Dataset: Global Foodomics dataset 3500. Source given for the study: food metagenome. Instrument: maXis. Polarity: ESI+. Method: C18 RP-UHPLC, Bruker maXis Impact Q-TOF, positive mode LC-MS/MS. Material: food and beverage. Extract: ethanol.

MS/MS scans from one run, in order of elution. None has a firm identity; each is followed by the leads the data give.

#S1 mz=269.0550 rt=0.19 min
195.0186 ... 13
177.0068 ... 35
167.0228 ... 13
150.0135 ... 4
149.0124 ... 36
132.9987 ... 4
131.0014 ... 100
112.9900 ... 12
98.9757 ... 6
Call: Likely metal adduct ion.

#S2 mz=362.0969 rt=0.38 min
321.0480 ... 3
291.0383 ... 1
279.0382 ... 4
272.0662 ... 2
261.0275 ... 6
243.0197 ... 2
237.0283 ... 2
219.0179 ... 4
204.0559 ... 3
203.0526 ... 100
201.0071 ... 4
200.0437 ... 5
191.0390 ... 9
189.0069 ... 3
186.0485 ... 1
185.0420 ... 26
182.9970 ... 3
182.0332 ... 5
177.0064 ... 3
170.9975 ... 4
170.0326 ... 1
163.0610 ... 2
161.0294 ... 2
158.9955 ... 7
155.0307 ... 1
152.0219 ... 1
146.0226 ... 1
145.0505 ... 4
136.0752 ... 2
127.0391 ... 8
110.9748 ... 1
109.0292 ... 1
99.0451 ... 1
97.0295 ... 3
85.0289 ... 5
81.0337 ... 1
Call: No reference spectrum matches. Formula: undetermined. Low-mass fragments fit 127.0391 C6H7O3+, 85.0289 C4H5O2+.

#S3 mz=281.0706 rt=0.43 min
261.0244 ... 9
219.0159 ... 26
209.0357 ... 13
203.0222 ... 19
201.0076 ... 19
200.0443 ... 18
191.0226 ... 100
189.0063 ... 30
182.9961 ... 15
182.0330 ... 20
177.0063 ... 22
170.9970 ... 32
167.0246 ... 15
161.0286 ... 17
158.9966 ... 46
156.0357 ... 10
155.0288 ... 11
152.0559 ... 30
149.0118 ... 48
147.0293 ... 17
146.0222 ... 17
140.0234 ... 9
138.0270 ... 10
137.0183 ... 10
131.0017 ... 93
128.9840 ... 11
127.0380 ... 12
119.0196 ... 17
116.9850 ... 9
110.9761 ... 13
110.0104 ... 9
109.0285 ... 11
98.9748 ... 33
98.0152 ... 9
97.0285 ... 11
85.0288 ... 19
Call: Likely metal adduct ion.

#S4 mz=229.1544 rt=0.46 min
229.1551 ... 77 [precursor]
209.0625 ... 16
201.0110 ... 10
175.0450 ... 9
173.0381 ... 6
170.0816 ... 16 [C8H12NO3+]
161.0390 ... 8
158.9938 ... 7
155.0282 ... 5
152.9855 ... 7
147.0285 ... 7
143.0899 ... 6
142.0860 ... 100 [C7H12NO2+]
137.0194 ... 12
135.0238 ... 9
133.0078 ... 5
131.0001 ... 5
128.9875 ... 6
125.0188 ... 9
123.0248 ... 10
117.0113 ... 19
114.0555 ... 13 [C5H8NO2+]
107.0087 ... 14
105.0122 ... 9
87.0016 ... 5
70.0635 ... 10
Call: [M]+ of C11H21N2O3; best candidate, uncertain: Tmap, CC(C(=O)N1CCCC1C(=O)[O-])[N+](C)(C)C. This scan alone may not settle the call.
Possible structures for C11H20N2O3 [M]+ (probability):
- Tmap, CC(C(=O)N1CCCC1C(=O)[O-])[N+](C)(C)C 0.63
- something else 0.37

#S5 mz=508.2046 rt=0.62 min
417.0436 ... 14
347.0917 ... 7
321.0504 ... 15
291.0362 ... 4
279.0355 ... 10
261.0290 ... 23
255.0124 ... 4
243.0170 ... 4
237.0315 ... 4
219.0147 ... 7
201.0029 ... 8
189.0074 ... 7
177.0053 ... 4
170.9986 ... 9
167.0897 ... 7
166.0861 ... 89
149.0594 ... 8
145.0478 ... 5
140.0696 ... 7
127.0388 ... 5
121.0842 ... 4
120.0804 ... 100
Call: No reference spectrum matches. Formula: undetermined. Low-mass fragments fit 127.0388 C6H7O3+, 120.0804 C8H10N+. Commonly read as 120.0804 (phenylalanine immonium), though other structures fit.

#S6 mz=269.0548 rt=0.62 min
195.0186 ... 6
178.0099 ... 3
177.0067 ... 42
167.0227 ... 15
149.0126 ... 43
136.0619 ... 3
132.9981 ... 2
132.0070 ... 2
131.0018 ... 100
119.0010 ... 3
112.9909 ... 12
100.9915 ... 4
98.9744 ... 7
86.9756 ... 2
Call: Likely metal adduct ion.

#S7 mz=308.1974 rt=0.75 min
308.1972 ... 8 [precursor]
291.1772 ... 5
234.1162 ... 9
218.8640 ... 5
207.9976 ... 5
164.0432 ... 10
163.0390 ... 100 [C9H7O3+]
145.0258 ... 13
135.0443 ... 12 [C8H7O2+]
112.1124 ... 19 [C7H14N+]
Call: Likely formula C16H25N3O3 ([M+H]+, ion C16H26N3O3+).
Possible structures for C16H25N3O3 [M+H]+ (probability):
- N-caffeoylspermidine, NCCCCNCCCNC(=O)C=Cc1ccc(O)c(O)c1 0.19
- NCCCNCCCCNC(=O)C=Cc1ccc(O)c(O)c1 (in silico) 0.13
- something else 0.68

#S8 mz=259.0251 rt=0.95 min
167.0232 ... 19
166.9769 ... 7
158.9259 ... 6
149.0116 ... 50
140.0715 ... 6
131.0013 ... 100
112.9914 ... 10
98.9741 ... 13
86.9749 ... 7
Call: Likely metal adduct ion.

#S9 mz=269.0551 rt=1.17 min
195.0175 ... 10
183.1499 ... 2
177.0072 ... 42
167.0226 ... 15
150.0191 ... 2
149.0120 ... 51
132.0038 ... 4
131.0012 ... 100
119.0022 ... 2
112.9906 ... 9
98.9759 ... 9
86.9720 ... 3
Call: Likely metal adduct ion.

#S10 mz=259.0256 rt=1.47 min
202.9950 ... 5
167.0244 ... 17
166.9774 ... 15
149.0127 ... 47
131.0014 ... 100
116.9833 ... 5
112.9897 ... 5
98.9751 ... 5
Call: Likely metal adduct ion.

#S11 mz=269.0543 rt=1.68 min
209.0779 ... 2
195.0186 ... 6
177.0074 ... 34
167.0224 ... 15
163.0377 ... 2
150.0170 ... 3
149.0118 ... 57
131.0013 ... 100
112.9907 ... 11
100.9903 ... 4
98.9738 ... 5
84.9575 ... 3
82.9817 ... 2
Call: Likely metal adduct ion.

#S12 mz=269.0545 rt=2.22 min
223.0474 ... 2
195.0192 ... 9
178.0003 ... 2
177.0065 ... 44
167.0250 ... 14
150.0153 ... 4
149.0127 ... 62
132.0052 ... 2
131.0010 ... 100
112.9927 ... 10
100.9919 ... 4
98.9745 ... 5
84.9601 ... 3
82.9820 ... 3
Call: Likely metal adduct ion.

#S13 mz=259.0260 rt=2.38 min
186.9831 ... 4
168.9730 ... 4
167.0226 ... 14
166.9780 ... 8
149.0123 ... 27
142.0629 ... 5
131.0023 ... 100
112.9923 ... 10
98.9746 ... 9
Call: Likely metal adduct ion.

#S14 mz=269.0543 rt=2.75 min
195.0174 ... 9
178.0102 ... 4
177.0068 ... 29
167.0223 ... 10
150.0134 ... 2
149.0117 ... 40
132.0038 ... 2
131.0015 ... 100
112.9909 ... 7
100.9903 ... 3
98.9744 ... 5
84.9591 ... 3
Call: Likely metal adduct ion.

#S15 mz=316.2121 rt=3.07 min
316.2131 ... 20 [precursor]
234.1129 ... 14
163.0385 ... 41 [C9H7O3+]
159.1089 ... 10
149.0566 ... 7
131.0013 ... 11
128.1063 ... 13 [C7H14NO+]
123.1174 ... 35 [C9H15+]
115.0400 ... 6 [C5H7O3+]
103.0937 ... 5
102.0912 ... 100 [C5H12NO+]
84.0823 ... 16
81.0705 ... 6 [C6H9+]
Call: Likely formula C16H29NO5 ([M+H]+, ion C16H30NO5+). This scan alone may not settle the call.
Possible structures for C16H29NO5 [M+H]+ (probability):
- COC(=O)CCC(=O)OCCN1C(C)(C)CC(O)CC1(C)C 0.09
- CC1(C)CC(OC(=O)CCCC(=O)O)CC(C)(C)N1CCO (in silico) 0.03
- something else 0.88

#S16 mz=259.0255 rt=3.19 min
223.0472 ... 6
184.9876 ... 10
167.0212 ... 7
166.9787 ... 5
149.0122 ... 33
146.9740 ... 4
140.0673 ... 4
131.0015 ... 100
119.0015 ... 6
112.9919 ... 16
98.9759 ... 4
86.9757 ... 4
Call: Likely metal adduct ion.
